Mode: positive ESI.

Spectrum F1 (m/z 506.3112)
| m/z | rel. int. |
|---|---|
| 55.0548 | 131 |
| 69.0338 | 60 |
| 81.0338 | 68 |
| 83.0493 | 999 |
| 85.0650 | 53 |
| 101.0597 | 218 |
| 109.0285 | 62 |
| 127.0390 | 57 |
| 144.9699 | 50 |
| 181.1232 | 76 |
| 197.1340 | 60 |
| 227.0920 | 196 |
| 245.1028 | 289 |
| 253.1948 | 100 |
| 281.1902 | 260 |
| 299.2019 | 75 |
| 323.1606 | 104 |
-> Candidate ion formulas, none certain: C28H44NO7+ (91% of fragment height). Assuming C28H44NO7+: peaks explained: 299.2019 C20H27O2+, 281.1902 C20H25O+, 253.1948 C19H25+, 245.1028 C11H17O6+, 227.0920 C11H15O5+, 197.1340 C15H17+, 181.1232 C11H17O2+, 127.0390 C6H7O3+, 109.0285 C6H5O2+, 101.0597 C5H9O2+, 85.0650 C5H9O+, 83.0493 C5H7O+, 81.0338 C5H5O+, 69.0338 C4H5O+, 55.0548 C4H7+. RT = 4.1 min

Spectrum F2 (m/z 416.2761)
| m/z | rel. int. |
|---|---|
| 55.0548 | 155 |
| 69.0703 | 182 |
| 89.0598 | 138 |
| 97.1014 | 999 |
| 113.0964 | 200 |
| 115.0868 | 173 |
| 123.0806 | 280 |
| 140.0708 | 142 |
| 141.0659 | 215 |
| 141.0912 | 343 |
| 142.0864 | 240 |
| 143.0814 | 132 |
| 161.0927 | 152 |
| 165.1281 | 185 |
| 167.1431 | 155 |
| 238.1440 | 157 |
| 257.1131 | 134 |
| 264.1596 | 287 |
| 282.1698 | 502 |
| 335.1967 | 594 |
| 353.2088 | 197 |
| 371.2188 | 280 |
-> Candidate ion formulas, none certain: C20H38N3O6+ (95% of fragment height). Mass differences fit C2H7N to 371.2188. Low-mass fragments fit 165.1281 C11H17O+, 143.0814 C6H11N2O2+, 141.0659 C6H9N2O2+, 115.0868 C5H11N2O+, 97.1014 C7H13+, 89.0598 C4H9O2+, 69.0703 C5H9+, 55.0548 C4H7+. RT = 2.2 min

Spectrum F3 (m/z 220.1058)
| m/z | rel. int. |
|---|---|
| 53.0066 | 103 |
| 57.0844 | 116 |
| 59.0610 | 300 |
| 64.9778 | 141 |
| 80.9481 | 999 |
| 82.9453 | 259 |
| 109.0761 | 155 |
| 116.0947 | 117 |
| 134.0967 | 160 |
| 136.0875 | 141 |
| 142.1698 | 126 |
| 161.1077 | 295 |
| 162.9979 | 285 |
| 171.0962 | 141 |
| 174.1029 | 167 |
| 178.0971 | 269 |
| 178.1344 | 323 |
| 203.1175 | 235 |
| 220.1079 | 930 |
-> Tentative composition C9H15N3NaO2+. Another ion of the same compound would help confirm this. RT = 8.2 min

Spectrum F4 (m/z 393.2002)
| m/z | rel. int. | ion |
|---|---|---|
| 59.9407 | 53 |  |
| 60.0039 | 63 |  |
| 71.0858 | 80 | C5H11+ |
| 89.0599 | 257 | C4H9O2+ |
| 149.0239 | 667 | C8H5O3+ |
| 150.0271 | 435 |  |
| 207.1354 | 87 |  |
| 304.1506 | 84 | C15H23NNaO4+ loss of C3H7NO2 |
| 393.2010 | 999 | C18H30N2NaO6+ (precursor) |
-> Ion C18H30N2NaO6+, likely [M+Na]+ of C18H30N2O6; structure open. Another ion of the same compound would help confirm this. Confidence 0.75. RT = 2.2 min

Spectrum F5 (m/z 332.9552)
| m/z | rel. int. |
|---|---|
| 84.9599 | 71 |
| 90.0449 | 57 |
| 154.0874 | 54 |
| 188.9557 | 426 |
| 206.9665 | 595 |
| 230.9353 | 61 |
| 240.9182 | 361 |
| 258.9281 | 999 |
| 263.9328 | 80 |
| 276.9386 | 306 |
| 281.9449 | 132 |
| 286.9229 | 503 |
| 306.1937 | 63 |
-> Likely inorganic or metal-containing ion. Confidence 0.80. RT = 0.4 min

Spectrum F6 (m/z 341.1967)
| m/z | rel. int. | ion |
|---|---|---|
| 71.0495 | 85 | C4H7O+ |
| 80.9481 | 80 |  |
| 83.0495 | 157 | C5H7O+ |
| 101.0599 | 132 | C5H9O2+ |
| 107.0493 | 329 | C7H7O+ |
| 119.0703 | 87 | C5H11O3+ |
| 149.0598 | 427 | C9H9O2+ loss of C9H20O4 |
| 163.1117 | 336 | C11H15O+ loss of C7H14O5 |
| 267.1230 | 999 | C14H19O5+ loss of C4H10O |
| 268.1264 | 50 |  |
| 323.1869 | 182 | C18H27O5+ loss of H2O |
-> Tentative composition C18H29O6+. Another ion of the same compound would help confirm this. Confidence 0.59. RT = 3.0 min

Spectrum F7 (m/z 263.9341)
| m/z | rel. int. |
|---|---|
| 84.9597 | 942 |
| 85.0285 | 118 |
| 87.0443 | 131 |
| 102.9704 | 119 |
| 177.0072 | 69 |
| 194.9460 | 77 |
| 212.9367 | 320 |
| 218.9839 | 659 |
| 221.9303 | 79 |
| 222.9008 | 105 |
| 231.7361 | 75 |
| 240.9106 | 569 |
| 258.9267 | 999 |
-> Not annotated. RT = 0.4 min

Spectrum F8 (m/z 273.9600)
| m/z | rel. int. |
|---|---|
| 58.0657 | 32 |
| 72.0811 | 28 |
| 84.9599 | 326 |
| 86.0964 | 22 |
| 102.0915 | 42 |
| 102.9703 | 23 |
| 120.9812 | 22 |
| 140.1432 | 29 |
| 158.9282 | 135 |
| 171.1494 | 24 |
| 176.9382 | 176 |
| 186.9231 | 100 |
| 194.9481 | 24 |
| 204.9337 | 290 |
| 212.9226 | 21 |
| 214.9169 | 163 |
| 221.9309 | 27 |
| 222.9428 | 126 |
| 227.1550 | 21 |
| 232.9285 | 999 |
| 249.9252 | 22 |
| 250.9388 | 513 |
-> Likely inorganic or metal-containing ion. Confidence 0.80. RT = 0.4 min

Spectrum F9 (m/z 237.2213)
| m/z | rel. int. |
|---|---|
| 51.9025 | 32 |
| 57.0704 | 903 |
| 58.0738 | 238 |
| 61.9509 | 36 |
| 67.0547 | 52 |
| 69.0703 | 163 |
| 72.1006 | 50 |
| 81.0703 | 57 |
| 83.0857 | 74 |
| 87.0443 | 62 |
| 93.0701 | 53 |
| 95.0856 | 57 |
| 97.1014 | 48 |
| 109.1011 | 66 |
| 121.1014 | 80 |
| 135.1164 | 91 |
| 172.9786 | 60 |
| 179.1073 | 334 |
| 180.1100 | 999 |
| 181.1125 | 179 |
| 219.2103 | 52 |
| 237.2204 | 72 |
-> Ion C16H29O+, likely [M+H]+ of C16H28O; structure open. RT = 4.4 min

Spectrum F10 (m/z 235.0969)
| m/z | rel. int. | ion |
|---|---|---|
| 51.9376 | 5 |  |
| 57.0705 | 10 | C4H9+ loss of C9H6O4 |
| 59.0496 | 15 | C3H7O+ loss of C10H8O3 |
| 62.0157 | 7 |  |
| 62.0773 | 6 |  |
| 62.9761 | 6 |  |
| 73.0288 | 7 | C3H5O2+ loss of C10H10O2 |
| 80.1078 | 8 |  |
| 84.0455 | 6 |  |
| 88.0218 | 11 |  |
| 95.0860 | 7 | C7H11+ loss of C6H4O4 |
| 102.0916 | 13 |  |
| 136.0522 | 7 |  |
| 142.1230 | 8 |  |
| 175.0759 | 12 | C11H11O2+ loss of C2H4O2 |
| 179.1072 | 24 | C11H15O2+ loss of C2O2 |
| 191.0701 | 11 | C11H11O3+ loss of C2H4O |
| 220.0733 | 165 | C12H12O4+• |
| 235.0969 | 999 | C13H15O4+ (precursor) |
-> Ion C13H15O4+, likely [M+H]+ of C13H14O4; structure open. Confidence 0.86. RT = 2.9 min.
Candidates for C13H14O4 [M+H]+, with the chance of each: 2,8-Dimethyl-5,7-dimethoxychromone, COc1cc(OC)c2c(=O)cc(C)oc2c1C (16%); Phomalichenone D, CCc1c(O)cc(OC)c2c(=O)cc(C)oc12 (8%); 8-Methyleugenitin, COc1c(C)c(O)c2c(=O)cc(C)oc2c1C (5%); other (71%)

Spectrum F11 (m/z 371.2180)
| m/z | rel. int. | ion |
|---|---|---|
| 55.0548 | 245 | C4H7+ |
| 69.0702 | 250 | C5H9+ |
| 90.0550 | 100 | C3H8NO2+ |
| 95.0856 | 131 | C7H11+ |
| 97.1013 | 999 | C7H13+ |
| 113.0712 | 134 | C5H9N2O+ |
| 113.0962 | 215 | C7H13O+ |
| 115.0868 | 201 | C5H11N2O+ |
| 123.0806 | 284 | C8H11O+ |
| 140.0710 | 122 | C7H10NO2+ |
| 141.0660 | 353 | C6H9N2O2+ |
| 141.0910 | 237 | C8H13O2+ |
| 142.0864 | 212 | C7H12NO2+ |
| 143.0817 | 84 | C6H11N2O2+ |
| 161.0922 | 139 | C6H13N2O3+ |
| 165.1277 | 246 | C11H17O+ |
| 167.1433 | 107 | C11H19O+ |
| 264.1597 | 139 | C15H22NO3+ loss of C3H9NO3 |
| 282.1696 | 155 | C15H24NO4+ loss of C3H7NO2 |
| 300.1801 | 102 | C15H26NO5+ loss of C3H5NO |
| 335.1965 | 209 | C18H27N2O4+ loss of 2 H2O |
| 371.2191 | 84 | C18H31N2O6+ (precursor) |
-> Tentative composition C18H31N2O6+. Another ion of the same compound would help confirm this. Confidence 0.88. RT = 2.2 min

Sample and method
Source given for the study: environmental samples
MS platform: Q Exactive
Preparation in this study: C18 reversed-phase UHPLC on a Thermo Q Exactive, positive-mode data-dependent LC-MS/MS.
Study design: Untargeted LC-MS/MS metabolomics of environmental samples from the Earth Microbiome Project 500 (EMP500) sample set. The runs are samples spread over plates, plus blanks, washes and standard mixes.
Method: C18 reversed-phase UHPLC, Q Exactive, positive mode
Data set: EMP 500 Metabolomics
Accession: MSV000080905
